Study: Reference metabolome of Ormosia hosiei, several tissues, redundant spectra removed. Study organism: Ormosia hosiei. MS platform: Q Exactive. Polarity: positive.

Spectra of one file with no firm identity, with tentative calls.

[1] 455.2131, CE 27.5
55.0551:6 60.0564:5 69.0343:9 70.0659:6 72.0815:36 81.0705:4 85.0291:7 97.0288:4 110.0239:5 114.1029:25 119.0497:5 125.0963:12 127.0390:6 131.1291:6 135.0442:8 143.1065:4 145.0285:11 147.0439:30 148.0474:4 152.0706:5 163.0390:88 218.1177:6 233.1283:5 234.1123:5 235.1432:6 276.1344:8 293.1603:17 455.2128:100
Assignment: Likely formula C20H30N4O8 ([M+H]+, ion C20H31N4O8+).
Peaks:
- 55.0551 = C4H7+
- 69.0343 = C4H5O+
- 70.0659 = C4H8N+
- 72.0815 = C4H10N+
- 81.0705 = C6H9+
- 85.0291 = C4H5O2+
- 97.0288 = C5H5O2+
- 110.0239 = C5H4NO2+
- 114.1029 = C5H12N3+
- 119.0497 = C8H7O+
- 125.0963 = C8H13O+
- 127.0390 = C6H7O3+
- 131.1291 = C5H15N4+
- 135.0442 = C8H7O2+
- 143.1065 = C8H15O2+
- 145.0285 = C9H5O2+
- 147.0439 = C9H7O2+
- 152.0706 = C8H10NO2+
- 163.0390 = C9H7O3+
- 218.1177 = C13H16NO2+
- 233.1283 = C13H17N2O2+
- 234.1123 = C13H16NO3+
- 276.1344 = C14H18N3O3+
- 455.2128 = precursor

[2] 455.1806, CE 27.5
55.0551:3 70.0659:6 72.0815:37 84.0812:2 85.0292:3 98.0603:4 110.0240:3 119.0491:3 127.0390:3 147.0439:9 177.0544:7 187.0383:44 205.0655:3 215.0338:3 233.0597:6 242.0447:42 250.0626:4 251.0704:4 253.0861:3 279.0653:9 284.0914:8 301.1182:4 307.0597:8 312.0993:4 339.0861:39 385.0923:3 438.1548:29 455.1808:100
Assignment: Likely formula C24H26N2O7 ([M+H]+, ion C24H27N2O7+).
Chance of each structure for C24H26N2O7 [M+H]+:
- COc1cc(C2c3c(c4ccccc4oc3=O)OC2C(=O)NCCCCN)cc(OC)c1O (in silico) 20%
- not listed 80%
Peaks:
- 55.0551 = C4H7+
- 70.0659 = C4H8N+
- 72.0815 = C4H10N+
- 84.0812 = C5H10N+
- 85.0292 = C4H5O2+
- 98.0603 = C5H8NO+
- 110.0240 = C5H4NO2+
- 119.0491 = C8H7O+
- 127.0390 = C6H7O3+
- 147.0439 = C9H7O2+
- 177.0544 = C10H9O3+
- 187.0383 = C11H7O3+
- 205.0655 = C15H9O+
- 215.0338 = C12H7O4+
- 233.0597 = C16H9O2+
- 242.0447 = C13H8NO4+
- 251.0704 = C16H11O3+
- 253.0861 = C16H13O3+
- 279.0653 = C17H11O4+
- 284.0914 = C16H14NO4+
- 301.1182 = C16H17N2O4+
- 307.0597 = C18H11O5+
- 339.0861 = C19H15O6+
- 438.1548 = C24H24NO7+ (loss of NH3)
- 455.1808 = precursor

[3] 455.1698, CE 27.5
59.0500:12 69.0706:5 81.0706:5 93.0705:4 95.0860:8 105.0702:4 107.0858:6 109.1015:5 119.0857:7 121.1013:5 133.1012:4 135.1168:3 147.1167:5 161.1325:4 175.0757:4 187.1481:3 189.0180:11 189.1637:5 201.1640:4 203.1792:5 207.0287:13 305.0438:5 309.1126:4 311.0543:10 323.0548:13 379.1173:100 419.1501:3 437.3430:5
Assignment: Ion formula probably C25H27O8+.
Chance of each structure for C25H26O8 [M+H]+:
- Cc1cc(O)c2c3c1C(O)C1OC3(OC1(C)C)c1c3c(cc(O)c1C2=O)OC(C(C)(C)O)C3 10%
- not listed 90%
Peaks:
- 59.0500 = C3H7O+
- 69.0706 = C5H9+
- 81.0706 = C6H9+
- 93.0705 = C7H9+
- 95.0860 = C7H11+
- 105.0702 = C8H9+
- 107.0858 = C8H11+
- 109.1015 = C8H13+
- 119.0857 = C9H11+
- 121.1013 = C9H13+
- 133.1012 = C10H13+
- 147.1167 = C11H15+
- 189.1637 = C14H21+
- 207.0287 = C10H7O5+
- 309.1126 = C19H17O4+
- 311.0543 = C17H11O6+
- 323.0548 = C18H11O6+
- 379.1173 = C22H19O6+ (loss of C3H8O2)

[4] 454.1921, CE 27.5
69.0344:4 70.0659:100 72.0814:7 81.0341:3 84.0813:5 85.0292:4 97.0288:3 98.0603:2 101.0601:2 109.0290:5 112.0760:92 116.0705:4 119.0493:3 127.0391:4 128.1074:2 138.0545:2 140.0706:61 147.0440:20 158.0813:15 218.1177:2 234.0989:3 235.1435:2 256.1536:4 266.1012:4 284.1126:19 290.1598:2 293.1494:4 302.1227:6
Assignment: Ion formula probably C18H32NO12+.
Peaks:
- 69.0344 = C4H5O+
- 70.0659 = C4H8N+
- 72.0814 = C4H10N+
- 84.0813 = C5H10N+
- 85.0292 = C4H5O2+
- 109.0290 = C6H5O2+
- 112.0760 = C6H10NO+
- 140.0706 = C7H10NO2+
- 147.0440 = C9H7O2+
- 158.0813 = C7H12NO3+
- 302.1227 = C13H20NO7+

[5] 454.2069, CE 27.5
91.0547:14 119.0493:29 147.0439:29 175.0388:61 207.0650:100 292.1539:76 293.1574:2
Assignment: Tentative formulas, best first: C22H32NO9+ (90% of fragment height). Assuming C22H32NO9+: fragment formulas: 292.1539 C16H22NO4+, 207.0650 C11H11O4+, 175.0388 C10H7O3+, 147.0439 C9H7O2+, 119.0493 C8H7O+, 91.0547 C7H7+. Losses from the precursor: C6H10O5 to 292.1539.

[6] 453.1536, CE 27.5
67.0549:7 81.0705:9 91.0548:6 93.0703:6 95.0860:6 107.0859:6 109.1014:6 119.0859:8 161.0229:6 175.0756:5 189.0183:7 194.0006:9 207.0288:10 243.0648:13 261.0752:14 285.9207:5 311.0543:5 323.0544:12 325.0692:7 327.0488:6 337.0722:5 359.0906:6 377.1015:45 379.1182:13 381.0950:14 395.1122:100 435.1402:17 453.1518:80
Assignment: Tentative formulas, best first: C17H29N2O10S+ (89% of fragment height). Top candidate: [M+H]+ of C17H28N2O10S. Assuming C17H29N2O10S+: fragments: 395.1122 C14H23N2O9S+, 379.1182 C14H23N2O8S+, 377.1015 C14H21N2O8S+, 359.0906 C14H19N2O7S+, 327.0488 C9H15N2O9S+, 325.0692 C10H17N2O8S+, 323.0544 C10H15N2O8S+, 311.0543 C9H15N2O8S+, 207.0288 C10H7O5+, 175.0756 C11H11O2+, 161.0229 C9H5O3+, 119.0859 C9H11+, 109.1014 C8H13+, 107.0859 C8H11+, 95.0860 C7H11+, 93.0703 C7H9+, 91.0548 C7H7+, 81.0705 C6H9+, 67.0549 C5H7+.

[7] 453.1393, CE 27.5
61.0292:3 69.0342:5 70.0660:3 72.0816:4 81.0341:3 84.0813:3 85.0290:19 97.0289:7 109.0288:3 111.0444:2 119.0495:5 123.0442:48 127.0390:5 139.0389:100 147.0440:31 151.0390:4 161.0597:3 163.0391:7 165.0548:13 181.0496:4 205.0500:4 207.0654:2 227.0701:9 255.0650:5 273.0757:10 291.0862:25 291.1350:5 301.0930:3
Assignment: Tentatively Catechin 7-O-glucopyranoside, OCC1OC(Oc2cc(O)c3c(c2)OC(c2ccc(O)c(O)c2)C(O)C3)C(O)C(O)C1O or a related isomer (C21H24O11, [M+H]+).
Chance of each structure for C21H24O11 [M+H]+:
- Catechin 7-O-glucopyranoside, OCC1OC(Oc2cc(O)c3c(c2)OC(c2ccc(O)c(O)c2)C(O)C3)C(O)C(O)C1O 9%
- Catechin-5-O-glucoside, OCC1OC(Oc2cc(O)cc3c2CC(O)C(c2ccc(O)c(O)c2)O3)C(O)C(O)C1O 5%
- not listed 86%
Peaks:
- 69.0342 = C4H5O+
- 85.0290 = C4H5O2+
- 97.0289 = C5H5O2+
- 119.0495 = C8H7O+
- 123.0442 = C7H7O2+
- 127.0390 = C6H7O3+
- 139.0389 = C7H7O3+
- 147.0440 = C9H7O2+
- 163.0391 = C9H7O3+
- 165.0548 = C9H9O3+
- 227.0701 = C14H11O3+
- 255.0650 = C15H11O4+
- 273.0757 = C15H13O5+
- 291.0862 = C15H15O6+

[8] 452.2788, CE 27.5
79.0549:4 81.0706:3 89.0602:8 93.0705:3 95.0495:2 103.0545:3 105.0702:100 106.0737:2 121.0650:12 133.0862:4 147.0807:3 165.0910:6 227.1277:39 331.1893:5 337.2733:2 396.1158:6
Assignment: Tentative formulas, best first: C28H38NO4+ (81% of fragment height). Assuming C28H38NO4+: fragments: 227.1277 C12H19O4+, 165.0910 C10H13O2+, 121.0650 C8H9O+, 105.0702 C8H9+.

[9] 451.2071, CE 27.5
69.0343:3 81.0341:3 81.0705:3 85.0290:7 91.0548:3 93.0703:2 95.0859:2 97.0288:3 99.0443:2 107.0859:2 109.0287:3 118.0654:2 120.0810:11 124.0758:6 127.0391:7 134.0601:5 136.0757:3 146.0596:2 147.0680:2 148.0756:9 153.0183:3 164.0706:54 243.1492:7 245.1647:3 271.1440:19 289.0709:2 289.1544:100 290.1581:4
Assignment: Ion formula probably C22H31N2O8+.
Peaks:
- 85.0290 = C4H5O2+
- 120.0810 = C8H10N+
- 124.0758 = C7H10NO+
- 127.0391 = C6H7O3+
- 134.0601 = C8H8NO+
- 148.0756 = C9H10NO+
- 164.0706 = C9H10NO2+
- 243.1492 = C15H19N2O+
- 271.1440 = C16H19N2O2+
- 289.1544 = C16H21N2O3+

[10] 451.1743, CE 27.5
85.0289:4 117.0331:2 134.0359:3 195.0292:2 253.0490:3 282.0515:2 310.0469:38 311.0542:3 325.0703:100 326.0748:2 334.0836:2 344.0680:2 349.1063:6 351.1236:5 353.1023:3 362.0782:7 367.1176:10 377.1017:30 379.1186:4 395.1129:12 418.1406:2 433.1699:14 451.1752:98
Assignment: Ion formula probably C26H27O7+.
Peaks:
- 85.0289 = C4H5O2+
- 310.0469 = C17H10O6+•
- 325.0703 = C18H13O6+
- 349.1063 = C21H17O5+
- 351.1236 = C21H19O5+
- 367.1176 = C21H19O6+ (loss of C5H8O)
- 377.1017 = C22H17O6+ (loss of C4H10O)
- 379.1186 = C22H19O6+ (loss of C4H8O)
- 395.1129 = C22H19O7+ (loss of C4H8)
- 451.1752 = precursor

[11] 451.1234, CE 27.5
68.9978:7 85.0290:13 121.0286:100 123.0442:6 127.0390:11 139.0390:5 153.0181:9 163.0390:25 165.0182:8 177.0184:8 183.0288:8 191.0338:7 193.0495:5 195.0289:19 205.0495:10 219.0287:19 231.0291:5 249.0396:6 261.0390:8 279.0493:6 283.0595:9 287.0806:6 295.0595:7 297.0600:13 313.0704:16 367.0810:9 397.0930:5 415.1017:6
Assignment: [M+H]+ of C21H22O11; best candidate, uncertain: 6C-glucosyl-2-hydroxynaringenin, O=C(CC(=O)c1c(O)cc(O)c(C2OC(CO)C(O)C(O)C2O)c1O)c1ccc(O)cc1.
Chance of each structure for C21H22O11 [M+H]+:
- 6C-glucosyl-2-hydroxynaringenin, O=C(CC(=O)c1c(O)cc(O)c(C2OC(CO)C(O)C(O)C2O)c1O)c1ccc(O)cc1 54%
- O=C1CC(O)(c2ccc(O)cc2)Oc2c1c(O)cc(O)c2C1OC(CO)C(O)C(O)C1O 5%
- not listed 41%
Peaks:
- 68.9978 = C3HO2+
- 85.0290 = C4H5O2+
- 121.0286 = C7H5O2+
- 123.0442 = C7H7O2+
- 127.0390 = C6H7O3+
- 139.0390 = C7H7O3+
- 153.0181 = C7H5O4+
- 163.0390 = C9H7O3+
- 165.0182 = C8H5O4+
- 177.0184 = C9H5O4+
- 183.0288 = C8H7O5+
- 191.0338 = C10H7O4+
- 193.0495 = C10H9O4+
- 195.0289 = C9H7O5+
- 205.0495 = C11H9O4+
- 219.0287 = C11H7O5+
- 231.0291 = C12H7O5+
- 249.0396 = C12H9O6+
- 261.0390 = C13H9O6+
- 279.0493 = C13H11O7+
- 283.0595 = C16H11O5+
- 297.0600 = C13H13O8+
- 313.0704 = C17H13O6+
- 367.0810 = C20H15O7+ (loss of CH8O4)
- 397.0930 = C21H17O8+ (loss of 3 H2O)
- 415.1017 = C21H19O9+ (loss of 2 H2O)

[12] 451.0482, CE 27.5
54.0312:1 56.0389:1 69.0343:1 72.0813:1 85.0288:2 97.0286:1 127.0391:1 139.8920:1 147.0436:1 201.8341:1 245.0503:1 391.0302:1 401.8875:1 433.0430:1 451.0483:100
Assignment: Fragments with one fitting formula: 127.0391 C6H7O3+, 97.0286 C5H5O2+, 85.0288 C4H5O2+, 72.0813 C4H10N+.

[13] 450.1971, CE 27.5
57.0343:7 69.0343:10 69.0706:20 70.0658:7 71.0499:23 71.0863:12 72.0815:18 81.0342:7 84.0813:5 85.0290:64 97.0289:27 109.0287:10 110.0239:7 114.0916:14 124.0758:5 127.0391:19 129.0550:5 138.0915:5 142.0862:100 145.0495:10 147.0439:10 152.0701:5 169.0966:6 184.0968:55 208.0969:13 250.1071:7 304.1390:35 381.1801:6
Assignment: Ion formula probably C19H32NO11+.
Peaks:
- 57.0343 = C3H5O+
- 69.0343 = C4H5O+
- 69.0706 = C5H9+
- 71.0499 = C4H7O+
- 71.0863 = C5H11+
- 81.0342 = C5H5O+
- 85.0290 = C4H5O2+
- 97.0289 = C5H5O2+
- 109.0287 = C6H5O2+
- 127.0391 = C6H7O3+
- 129.0550 = C6H9O3+
- 145.0495 = C6H9O4+
- 147.0439 = C9H7O2+
- 152.0701 = C8H10NO2+
- 184.0968 = C9H14NO3+
- 208.0969 = C11H14NO3+
- 304.1390 = C13H22NO7+

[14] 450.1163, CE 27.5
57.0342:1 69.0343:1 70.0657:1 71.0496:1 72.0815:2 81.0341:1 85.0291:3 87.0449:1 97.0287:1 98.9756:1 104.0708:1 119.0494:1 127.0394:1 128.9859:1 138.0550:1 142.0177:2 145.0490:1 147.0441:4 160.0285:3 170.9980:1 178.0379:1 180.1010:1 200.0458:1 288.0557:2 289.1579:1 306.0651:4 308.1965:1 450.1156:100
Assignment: Fragments with one fitting formula: 138.0550 C7H8NO2+, 127.0394 C6H7O3+, 104.0708 C4H10NO2+, 97.0287 C5H5O2+, 85.0291 C4H5O2+, 81.0341 C5H5O+, 71.0496 C4H7O+, 70.0657 C4H8N+.

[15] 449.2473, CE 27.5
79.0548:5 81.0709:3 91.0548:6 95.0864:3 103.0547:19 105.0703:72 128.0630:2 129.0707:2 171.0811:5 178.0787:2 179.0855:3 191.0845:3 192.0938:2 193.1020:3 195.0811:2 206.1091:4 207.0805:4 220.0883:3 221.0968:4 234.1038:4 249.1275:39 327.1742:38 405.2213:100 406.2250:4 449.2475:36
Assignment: Tentative formulas, best first: C32H33O2+ (89% of fragment height). Assuming C32H33O2+: fragments: 405.2213 C30H29O+, 327.1742 C24H23O+, 249.1275 C18H17O+, 171.0811 C12H11O+, 105.0703 C8H9+, 103.0547 C8H7+, 91.0548 C7H7+, 79.0548 C6H7+.

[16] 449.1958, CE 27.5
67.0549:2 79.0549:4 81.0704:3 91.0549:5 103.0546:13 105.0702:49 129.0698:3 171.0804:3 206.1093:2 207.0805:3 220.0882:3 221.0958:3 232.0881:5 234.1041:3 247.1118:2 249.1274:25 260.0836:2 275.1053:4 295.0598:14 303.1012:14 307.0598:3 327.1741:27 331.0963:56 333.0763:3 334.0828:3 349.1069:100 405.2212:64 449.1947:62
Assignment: Ion formula probably C27H29O6+.
Peaks:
- 79.0549 = C6H7+
- 91.0549 = C7H7+
- 103.0546 = C8H7+
- 105.0702 = C8H9+
- 249.1274 = C18H17O+
- 295.0598 = C17H11O5+
- 303.1012 = C20H15O3+
- 327.1741 = C24H23O+
- 331.0963 = C21H15O4+
- 349.1069 = C21H17O5+
- 449.1947 = precursor

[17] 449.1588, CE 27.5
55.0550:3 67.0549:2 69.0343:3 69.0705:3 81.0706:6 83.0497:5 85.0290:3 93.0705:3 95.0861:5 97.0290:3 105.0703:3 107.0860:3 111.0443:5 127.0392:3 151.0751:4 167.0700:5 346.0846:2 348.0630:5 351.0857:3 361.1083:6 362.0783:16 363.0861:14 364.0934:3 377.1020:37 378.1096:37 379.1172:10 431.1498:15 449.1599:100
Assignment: Likely formula C26H24O7 ([M+H]+, ion C26H25O7+).
Peaks:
- 55.0550 = C4H7+
- 67.0549 = C5H7+
- 69.0343 = C4H5O+
- 69.0705 = C5H9+
- 81.0706 = C6H9+
- 83.0497 = C5H7O+
- 85.0290 = C4H5O2+
- 93.0705 = C7H9+
- 95.0861 = C7H11+
- 97.0290 = C5H5O2+
- 105.0703 = C8H9+
- 107.0860 = C8H11+
- 111.0443 = C6H7O2+
- 127.0392 = C6H7O3+
- 151.0751 = C9H11O2+
- 167.0700 = C9H11O3+
- 348.0630 = C20H12O6+•
- 351.0857 = C20H15O6+ (loss of C6H10O)
- 361.1083 = C22H17O5+ (loss of C4H8O2)
- 362.0783 = C21H14O6+•
- 363.0861 = C21H15O6+ (loss of C5H10O)
- 377.1020 = C22H17O6+ (loss of C4H8O)
- 378.1096 = C22H18O6+•
- 379.1172 = C22H19O6+ (loss of C4H6O)
- 431.1498 = C26H23O6+ (loss of H2O)
- 449.1599 = precursor

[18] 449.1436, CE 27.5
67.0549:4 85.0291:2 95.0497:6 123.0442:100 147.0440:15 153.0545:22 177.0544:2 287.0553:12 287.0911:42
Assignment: Likely formula C22H24O10 ([M+H]+, ion C22H25O10+). Likely class: Isoflavonoids.
Chance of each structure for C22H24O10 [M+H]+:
- COc1ccc2c(c1O)OC1c3ccc(OC4OC(CO)C(O)C(O)C4O)cc3OCC21 11%
- COc1cc(OC2OC(CO)C(O)C(O)C2O)cc2c1C1Oc3cc(O)ccc3C1CO2 (in silico) 6%
- not listed 83%
Peaks:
- 95.0497 = C6H7O+
- 123.0442 = C7H7O2+
- 147.0440 = C9H7O2+
- 153.0545 = C8H9O3+
- 287.0553 = C15H11O6+
- 287.0911 = C16H15O5+

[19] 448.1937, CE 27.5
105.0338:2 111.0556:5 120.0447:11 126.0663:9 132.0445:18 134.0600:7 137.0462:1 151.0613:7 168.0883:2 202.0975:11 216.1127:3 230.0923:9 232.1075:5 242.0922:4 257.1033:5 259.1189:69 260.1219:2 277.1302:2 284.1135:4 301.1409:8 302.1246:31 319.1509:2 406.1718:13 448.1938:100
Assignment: [M+H]+ of C19H25N7O6; best candidate, uncertain: NC1=NC2NCC(CNc3ccc(C(=O)NC(CCC(=O)O)C(=O)O)cc3)NC2C(=O)N1.
Chance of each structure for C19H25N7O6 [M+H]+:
- NC1=NC2NCC(CNc3ccc(C(=O)NC(CCC(=O)O)C(=O)O)cc3)NC2C(=O)N1 58%
- not listed 42%
Peaks:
- 111.0556 = C5H7N2O+
- 120.0447 = C7H6NO+
- 126.0663 = C5H8N3O+
- 132.0445 = C8H6NO+
- 134.0600 = C8H8NO+
- 151.0613 = C6H7N4O+
- 202.0975 = C11H12N3O+
- 216.1127 = C12H14N3O+
- 230.0923 = C12H12N3O2+
- 232.1075 = C12H14N3O2+
- 242.0922 = C13H12N3O2+
- 257.1033 = C13H13N4O2+
- 259.1189 = C13H15N4O2+
- 301.1409 = C14H17N6O2+
- 302.1246 = C14H16N5O3+
- 406.1718 = C18H24N5O6+ (loss of CH2N2)
- 448.1938 = precursor
